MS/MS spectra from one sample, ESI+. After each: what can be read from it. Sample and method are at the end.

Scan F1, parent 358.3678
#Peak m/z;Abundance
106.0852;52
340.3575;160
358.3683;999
Ion formula C22H48NO2+; adduct and structure open. Estimated probability 1.00. tR 7.8 min.
Peak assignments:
340.3575 C22H46NO+
358.3683 C22H48NO2+ (precursor)

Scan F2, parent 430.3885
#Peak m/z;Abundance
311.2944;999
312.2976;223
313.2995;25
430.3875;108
Tentatively bis(2-hydroxyethyl)-methyl-(2-octadecanoyloxyethyl)azanium, CCCCCCCCCCCCCCCCCC(=O)OCC[N+](C)(CCO)CCO or a related isomer (C25H52NO4, [M]+). Estimated probability 0.62. tR 8.0 min.
Candidates, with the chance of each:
bis(2-hydroxyethyl)-methyl-(2-octadecanoyloxyethyl)azanium, CCCCCCCCCCCCCCCCCC(=O)OCC[N+](C)(CCO)CCO as [M]+: 62%
2-(2-prop-2-enoxyethoxy)ethyl octadecanoate, C=CCOCCOCCOC(=O)CCCCCCCCCCCCCCCCC as [M+NH4]+: 4%
2-[2-[2-(methylamino)ethoxy]ethoxy]ethyl octadecanoate, CCCCCCCCCCCCCCCCCC(=O)OCCOCCOCCNC as [M+H]+: 3%
not listed: 31%
Peak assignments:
311.2944 C20H39O2+
430.3875 C25H52NO4+ (precursor)

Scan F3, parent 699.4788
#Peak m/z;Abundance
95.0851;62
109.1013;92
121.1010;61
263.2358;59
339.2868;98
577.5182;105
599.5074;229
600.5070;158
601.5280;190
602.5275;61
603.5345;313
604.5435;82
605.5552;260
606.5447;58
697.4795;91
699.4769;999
Formula: undetermined. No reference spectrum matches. tR 9.5 min.

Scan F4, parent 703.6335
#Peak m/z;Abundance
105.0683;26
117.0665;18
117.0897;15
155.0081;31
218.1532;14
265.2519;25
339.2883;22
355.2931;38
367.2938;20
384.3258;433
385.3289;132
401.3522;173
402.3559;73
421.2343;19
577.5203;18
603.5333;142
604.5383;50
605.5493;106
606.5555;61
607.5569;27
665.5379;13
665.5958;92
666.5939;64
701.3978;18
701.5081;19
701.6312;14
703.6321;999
Tentatively CCCCCCCCC=CCCCCCCCC(=O)OCC(CN1CCN(C)CC1)OC(=O)CCCCCCCC=CCCCCCCCC or a related isomer (C44H82N2O4, [M+H]+). A better scan would help confirm this. Estimated probability 0.66. tR 9.6 min.
Candidates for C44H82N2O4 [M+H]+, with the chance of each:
CCCCCCCCC=CCCCCCCCC(=O)OCC(CN1CCN(C)CC1)OC(=O)CCCCCCCC=CCCCCCCCC: 66%
not listed: 34%
Peak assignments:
117.0665 C4H9N2O2+
155.0081 C5H3N2O4+
265.2519 C18H33O+
339.2883 C21H39O3+
367.2938 C21H39N2O3+
384.3258 C26H42NO+
401.3522 C26H45N2O+
577.5203 C37H69O4+
603.5333 C39H71O4+
605.5493 C39H73O4+
703.6321 C44H83N2O4+ (precursor)

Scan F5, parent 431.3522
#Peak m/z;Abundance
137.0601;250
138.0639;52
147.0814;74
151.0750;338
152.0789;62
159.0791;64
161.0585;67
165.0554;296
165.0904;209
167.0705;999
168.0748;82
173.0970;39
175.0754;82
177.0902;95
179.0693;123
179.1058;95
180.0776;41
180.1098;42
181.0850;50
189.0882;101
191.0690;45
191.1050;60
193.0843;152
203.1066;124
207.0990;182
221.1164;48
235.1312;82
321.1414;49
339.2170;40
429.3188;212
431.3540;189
Likely formula C28H46O3 ([M+H]+, ion C28H47O3+). Estimated probability 0.70. tR 10.6 min.
Candidates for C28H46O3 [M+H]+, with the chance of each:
CC1=C(C)C2=C(CCC(C)(CCCC(C)CCCC(C)CCCC(C)C)O2)C(=O)C1=O: 11%
CC(=CCC1=C(O)C(C)=C(C)C(=O)C1=O)CCCC(C)CCCC(C)CCCC(C)C: 6%
Cc1c(O)cc2c(c1C)OC(C)(CCCC(C)CCCC(C)CCCC(C)C)CC2=O: 5%
Cc1c(O)cc2c(c1C=O)OC(C)(CCCC(C)CCCC(C)CCCC(C)C)CC2: 3%
not listed: 75%
Peak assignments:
137.0601 C8H9O2+
147.0814 C10H11O+
151.0750 C9H11O2+
165.0554 C9H9O3+
165.0904 C10H13O2+
167.0705 C9H11O3+
175.0754 C11H11O2+
177.0902 C11H13O2+
179.0693 C10H11O3+
179.1058 C11H15O2+
181.0850 C10H13O3+
191.0690 C11H11O3+
203.1066 C13H15O2+
221.1164 C13H17O3+
431.3540 C28H47O3+ (precursor)

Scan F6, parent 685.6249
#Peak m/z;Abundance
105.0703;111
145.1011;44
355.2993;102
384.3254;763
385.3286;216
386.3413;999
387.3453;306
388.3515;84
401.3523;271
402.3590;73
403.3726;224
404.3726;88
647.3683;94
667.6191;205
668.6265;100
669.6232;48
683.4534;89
Ion formula probably C44H81N2O3+. Estimated probability 0.59. tR 11.1 min.
Candidates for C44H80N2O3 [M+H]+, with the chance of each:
CCCCCCCCCCCCCCCCCC(=O)NCc1cccc(CNC(=O)CCCCCCCCCCC(O)CCCCCC)c1: 26%
not listed: 74%
Peak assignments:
105.0703 C8H9+
145.1011 C11H13+
355.2993 C25H39O+
384.3254 C26H42NO+
386.3413 C26H44NO+
401.3523 C26H45N2O+

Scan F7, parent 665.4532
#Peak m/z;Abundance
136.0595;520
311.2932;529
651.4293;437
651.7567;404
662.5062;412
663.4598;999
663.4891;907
Ion formula probably C42H64O4P+. What was isolated is the M+2 isotope of that ion. tR 11.6 min.

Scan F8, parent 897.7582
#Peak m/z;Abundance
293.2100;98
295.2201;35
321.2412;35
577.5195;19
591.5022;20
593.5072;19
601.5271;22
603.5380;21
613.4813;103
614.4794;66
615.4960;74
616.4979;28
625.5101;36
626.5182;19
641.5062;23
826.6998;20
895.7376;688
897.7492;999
Ion formula C55H102NaO7+; adduct and structure open. tR 12.4 min.

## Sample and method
Instrument: maXis
Run type: blank
Method: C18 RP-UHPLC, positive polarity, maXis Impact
Study: GFOP - Food - Plate18 fermentedLQ
Accession: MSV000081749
